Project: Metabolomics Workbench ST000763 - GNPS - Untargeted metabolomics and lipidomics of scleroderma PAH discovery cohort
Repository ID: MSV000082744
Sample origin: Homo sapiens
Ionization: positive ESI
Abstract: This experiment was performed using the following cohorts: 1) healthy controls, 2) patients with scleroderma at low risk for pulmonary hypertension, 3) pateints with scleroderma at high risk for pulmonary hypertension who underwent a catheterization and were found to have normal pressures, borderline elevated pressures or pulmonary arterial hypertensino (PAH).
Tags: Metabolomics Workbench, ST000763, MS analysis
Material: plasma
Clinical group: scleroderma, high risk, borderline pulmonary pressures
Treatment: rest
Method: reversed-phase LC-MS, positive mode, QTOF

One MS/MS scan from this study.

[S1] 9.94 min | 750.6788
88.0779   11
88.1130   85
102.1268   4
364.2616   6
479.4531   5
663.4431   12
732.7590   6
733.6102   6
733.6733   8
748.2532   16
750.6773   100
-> Low-mass fragments fit 88.1130 C5H14N+. Candidate ion formulas, none certain: C50H88NO3+ (48% of fragment height). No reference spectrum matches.
